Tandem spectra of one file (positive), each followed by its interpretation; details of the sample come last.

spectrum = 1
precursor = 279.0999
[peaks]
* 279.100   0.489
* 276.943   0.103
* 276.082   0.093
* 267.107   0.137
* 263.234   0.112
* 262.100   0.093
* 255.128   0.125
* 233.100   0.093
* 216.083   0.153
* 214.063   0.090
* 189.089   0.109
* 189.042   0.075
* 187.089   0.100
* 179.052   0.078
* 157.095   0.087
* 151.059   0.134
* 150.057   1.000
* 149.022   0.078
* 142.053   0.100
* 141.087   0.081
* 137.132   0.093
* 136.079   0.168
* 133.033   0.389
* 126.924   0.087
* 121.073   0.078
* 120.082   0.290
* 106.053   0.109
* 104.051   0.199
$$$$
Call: The ion is C10H19N2O5S+. A better scan would help confirm this. RT = 1.1 min

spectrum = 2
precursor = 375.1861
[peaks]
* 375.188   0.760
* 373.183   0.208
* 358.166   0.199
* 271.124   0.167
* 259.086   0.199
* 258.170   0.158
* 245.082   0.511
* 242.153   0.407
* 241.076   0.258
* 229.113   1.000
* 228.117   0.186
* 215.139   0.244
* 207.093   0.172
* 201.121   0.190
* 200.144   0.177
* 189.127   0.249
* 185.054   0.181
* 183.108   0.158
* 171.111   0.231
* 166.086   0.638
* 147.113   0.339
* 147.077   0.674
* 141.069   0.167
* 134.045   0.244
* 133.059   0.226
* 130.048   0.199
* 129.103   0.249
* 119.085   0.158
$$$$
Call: Tentative composition C15H27N4O7+. RT = 1.0 min.
Ranked candidates for C15H26N4O7 [M+H]+: Asp-Ile-Gln, CCC(C)C(NC(=O)C(N)CC(=O)O)C(=O)NC(CCC(N)=O)C(=O)O: 15%; CCC(C)C(NC(=O)C(N)CC(=O)O)C(=O)NCC(=O)NC(C)C(=O)O (in silico): 3%; none of these: 82%
Peak assignments: 119.085 C9H11+; 129.103 C6H13N2O+; 134.045 C4H8NO4+; 141.069 C11H9+; 147.077 C5H11N2O3+; 147.113 C6H15N2O2+; 166.086 C9H12NO2+; 183.108 C4H15N4O4+; 189.127 C13H17O+; 200.144 C14H18N+; 215.139 C10H19N2O3+; 229.113 C5H17N4O6+; 242.153 C14H18N4+•; 258.170 C13H24NO4+; 375.188 C15H27N4O7+ (precursor)

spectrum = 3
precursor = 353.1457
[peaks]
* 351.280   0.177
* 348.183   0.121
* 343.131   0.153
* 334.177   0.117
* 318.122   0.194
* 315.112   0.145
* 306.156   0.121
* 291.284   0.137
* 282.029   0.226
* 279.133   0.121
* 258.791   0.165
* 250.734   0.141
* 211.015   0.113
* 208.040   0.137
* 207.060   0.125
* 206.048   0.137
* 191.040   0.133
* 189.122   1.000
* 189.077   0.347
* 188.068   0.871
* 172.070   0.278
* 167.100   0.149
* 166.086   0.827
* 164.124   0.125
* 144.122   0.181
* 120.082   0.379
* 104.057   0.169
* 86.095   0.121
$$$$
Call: The ion is C18H22N2NaO4+. Another ion of the same compound would help confirm this. RT = 1.1 min

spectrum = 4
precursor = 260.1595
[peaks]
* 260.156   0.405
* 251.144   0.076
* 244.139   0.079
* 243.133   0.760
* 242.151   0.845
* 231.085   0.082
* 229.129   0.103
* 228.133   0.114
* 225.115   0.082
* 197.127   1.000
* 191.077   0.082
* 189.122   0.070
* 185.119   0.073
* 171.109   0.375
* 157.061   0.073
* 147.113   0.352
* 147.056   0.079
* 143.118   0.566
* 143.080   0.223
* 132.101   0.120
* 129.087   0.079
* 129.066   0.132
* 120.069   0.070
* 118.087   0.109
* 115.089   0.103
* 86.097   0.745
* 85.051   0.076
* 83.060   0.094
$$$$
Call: Tentative composition C11H22N3O4+. RT = 1.2 min.
Ranked candidates for C11H18N2O4 [M+NH4]+: Pyroglutamylleucine, CC(C)CC(NC(=O)C1CCC(=O)N1)C(=O)O: 14%; none of these: 86%
Peak assignments: 83.060 C4H7N2+; 86.097 C5H12N+; 118.087 C5H12NO2+; 129.066 C5H9N2O2+; 132.101 C6H14NO2+; 143.118 C7H15N2O+; 147.056 C8H7N2O+; 147.113 C6H15N2O2+; 157.061 C6H9N2O3+; 242.151 C11H20N3O3+

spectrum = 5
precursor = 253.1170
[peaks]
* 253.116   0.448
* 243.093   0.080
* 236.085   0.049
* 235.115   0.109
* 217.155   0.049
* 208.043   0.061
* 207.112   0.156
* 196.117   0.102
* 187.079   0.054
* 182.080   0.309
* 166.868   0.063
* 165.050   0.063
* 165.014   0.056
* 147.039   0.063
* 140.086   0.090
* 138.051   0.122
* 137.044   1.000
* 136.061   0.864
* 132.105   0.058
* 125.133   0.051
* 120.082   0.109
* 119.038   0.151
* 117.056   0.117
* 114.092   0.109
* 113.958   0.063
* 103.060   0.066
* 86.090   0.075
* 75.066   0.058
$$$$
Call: Tentative composition C12H17N2O4+. A better scan would help confirm this. RT = 1.0 min

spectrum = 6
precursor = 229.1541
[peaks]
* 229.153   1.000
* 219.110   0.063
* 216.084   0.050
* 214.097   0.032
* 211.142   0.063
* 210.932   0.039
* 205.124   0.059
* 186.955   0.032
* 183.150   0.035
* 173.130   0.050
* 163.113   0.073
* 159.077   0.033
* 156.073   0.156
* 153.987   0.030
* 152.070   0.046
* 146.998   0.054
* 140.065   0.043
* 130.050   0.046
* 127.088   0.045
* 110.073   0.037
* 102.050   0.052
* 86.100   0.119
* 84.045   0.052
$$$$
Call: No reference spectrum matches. Formula: undetermined. Mass differences fit CH2O2 to 183.150. Small ions: 130.050 C5H8NO3+, 84.045 C4H6NO+. RT = 1.0 min

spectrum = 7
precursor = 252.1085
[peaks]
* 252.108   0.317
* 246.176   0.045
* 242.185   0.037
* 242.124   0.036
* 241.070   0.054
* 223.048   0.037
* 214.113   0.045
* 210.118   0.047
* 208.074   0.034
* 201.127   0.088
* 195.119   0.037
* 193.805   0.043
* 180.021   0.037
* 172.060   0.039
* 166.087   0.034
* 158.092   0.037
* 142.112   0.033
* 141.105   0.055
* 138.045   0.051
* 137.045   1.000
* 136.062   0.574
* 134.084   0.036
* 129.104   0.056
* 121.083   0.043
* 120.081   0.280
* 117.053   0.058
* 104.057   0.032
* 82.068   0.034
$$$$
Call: Ion C10H14N5O3+, likely [M+H]+ of C10H13N5O3; structure open. RT = 1.1 min.
Ranked candidates for C10H13N5O3 [M+H]+: cordycepin, Nc1ncnc2c1ncn2C1OC(CO)CC1O: 26%; 5'-deoxyadenosine, CC1OC(n2cnc3c(N)ncnc32)C(O)C1O: 10%; Oxetanocin A, Nc1ncnc2c1ncn2C1OC(CO)C1CO: 9%; Nc1ncnc2c1ncn2C1OCC(CO)C1O: 5%; 5-(6-aminopurin-9-yl)-4-(hydroxymethyl)oxolan-3-ol, Nc1ncnc2c1ncn2C1OCC(O)C1CO: 3%; none of these: 47%
Peak assignments: 120.081 C8H10N+; 136.062 C5H6N5+; 137.045 C5H5N4O+; 252.108 C10H14N5O3+ (precursor)

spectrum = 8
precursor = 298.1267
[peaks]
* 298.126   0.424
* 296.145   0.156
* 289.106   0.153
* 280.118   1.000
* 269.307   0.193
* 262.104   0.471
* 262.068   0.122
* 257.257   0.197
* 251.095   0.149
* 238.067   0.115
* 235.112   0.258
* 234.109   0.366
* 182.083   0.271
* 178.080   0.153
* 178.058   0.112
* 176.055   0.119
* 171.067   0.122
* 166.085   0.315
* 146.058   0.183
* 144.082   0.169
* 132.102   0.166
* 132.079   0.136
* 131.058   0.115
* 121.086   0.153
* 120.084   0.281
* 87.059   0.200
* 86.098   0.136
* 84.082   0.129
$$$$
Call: The ion is C14H20NO6+. A better scan would help confirm this. RT = 1.0 min

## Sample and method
Sample origin: Mus musculus
MS platform: maXis
Preparation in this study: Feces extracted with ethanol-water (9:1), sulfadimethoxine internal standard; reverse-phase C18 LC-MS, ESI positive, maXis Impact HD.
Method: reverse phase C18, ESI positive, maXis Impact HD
Material: feces
Strain: C57Bl/6
Treatment: high-fat diet
Health: SI, NASH, obese
Time: 11 months
Antibiotics: none
Extract: ethanol-water (9:1)
Data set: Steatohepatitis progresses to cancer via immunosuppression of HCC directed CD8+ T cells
